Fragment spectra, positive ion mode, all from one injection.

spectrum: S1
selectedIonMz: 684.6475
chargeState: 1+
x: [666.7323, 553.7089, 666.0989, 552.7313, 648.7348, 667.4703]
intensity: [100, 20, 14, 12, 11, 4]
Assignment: Best ion formula, uncertain: C42H86NO5+. Some main peaks are unassigned, so the spectrum may be mixed. Elutes at 25.8 min.

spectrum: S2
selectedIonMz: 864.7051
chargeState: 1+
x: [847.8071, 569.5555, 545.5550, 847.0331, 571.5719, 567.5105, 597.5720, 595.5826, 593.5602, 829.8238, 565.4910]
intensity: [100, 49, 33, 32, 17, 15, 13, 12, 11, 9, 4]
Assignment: Best ion formula, uncertain: C55H94NO6+. Elutes at 25.8 min.

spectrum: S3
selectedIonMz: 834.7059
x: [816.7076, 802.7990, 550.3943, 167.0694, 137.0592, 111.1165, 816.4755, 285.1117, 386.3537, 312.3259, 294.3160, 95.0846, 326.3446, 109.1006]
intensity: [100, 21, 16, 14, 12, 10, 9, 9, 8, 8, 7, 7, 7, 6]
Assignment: By mass alone: 111.1165 C8H15+, 109.1006 C8H13+, 95.0846 C7H11+. Elutes at 25.8 min.

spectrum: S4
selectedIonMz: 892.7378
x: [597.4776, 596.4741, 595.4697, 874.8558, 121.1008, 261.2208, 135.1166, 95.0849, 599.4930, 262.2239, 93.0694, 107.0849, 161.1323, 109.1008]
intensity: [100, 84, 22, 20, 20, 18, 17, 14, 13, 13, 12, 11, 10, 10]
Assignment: Composition C57H98NO6+; not identified further. Elutes at 25.9 min.

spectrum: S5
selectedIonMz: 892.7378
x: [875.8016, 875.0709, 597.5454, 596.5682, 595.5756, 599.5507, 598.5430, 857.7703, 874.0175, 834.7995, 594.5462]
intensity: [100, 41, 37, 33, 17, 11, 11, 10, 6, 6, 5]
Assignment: Composition C57H98NO6+; not identified further. A better scan would help confirm this. Some main peaks are unassigned, so the spectrum may be mixed. Elutes at 25.9 min.

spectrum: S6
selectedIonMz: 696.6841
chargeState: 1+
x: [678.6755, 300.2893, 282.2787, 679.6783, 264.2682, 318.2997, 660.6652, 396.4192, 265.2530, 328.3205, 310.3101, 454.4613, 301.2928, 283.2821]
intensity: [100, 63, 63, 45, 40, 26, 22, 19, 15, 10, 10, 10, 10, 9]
ion: ["C44H88NO3+ (H2O lost)", "C18H38NO2+", "C18H36NO+", null, "C18H34N+", "C18H40NO3+", "C44H86NO2+ (2 H2O lost)", "C26H54NO+", "C18H33O+", "C20H42NO2+", "C20H40NO+", "C29H60NO2+", null, null]
Assignment: Tentatively the lipid Cer 44:0;O3 (C44H89NO4, [M+H]+). Estimated probability 0.58. Elutes at 25.9 min.

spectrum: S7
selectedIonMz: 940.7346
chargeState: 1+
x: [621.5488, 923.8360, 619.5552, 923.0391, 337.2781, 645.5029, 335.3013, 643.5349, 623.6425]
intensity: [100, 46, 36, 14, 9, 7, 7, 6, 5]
ion: ["C42H71NO2+•", null, null, null, null, null, null, null, null]
Assignment: Composition C61H98NO6+; not identified further. A better scan would help confirm this. Estimated probability 0.98. Elutes at 25.9 min.

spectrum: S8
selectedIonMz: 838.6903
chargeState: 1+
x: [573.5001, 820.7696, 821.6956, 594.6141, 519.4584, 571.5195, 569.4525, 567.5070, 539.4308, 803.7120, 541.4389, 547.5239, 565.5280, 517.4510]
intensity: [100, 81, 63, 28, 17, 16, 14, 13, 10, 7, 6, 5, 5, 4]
ion: ["C41H65O+", null, null, "C39H80NO2+", "C30H63O6+", "C42H67+", "C37H61O4+", null, "C32H59O6+", null, null, "C40H67+", null, null]
Assignment: Best ion formula, uncertain: C53H92NO6+. Class: Glycerolipids. Estimated probability 0.80. Elutes at 25.9 min.

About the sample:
Source given for the study: soil microbial community
Acquired on: LTQ Orbitrap Velos Pro
Preparation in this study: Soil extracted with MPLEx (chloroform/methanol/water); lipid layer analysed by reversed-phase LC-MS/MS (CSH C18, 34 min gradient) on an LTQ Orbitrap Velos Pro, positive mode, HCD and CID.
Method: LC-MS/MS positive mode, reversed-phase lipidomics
Time: 30 min after wet-up
Treatment: rewetting with water to 19% gravimetric water
Material: arid grassland soil
Data set: Influence of drought and wet-up on the soil lipidome (PNNL Soils SFA)
MassIVE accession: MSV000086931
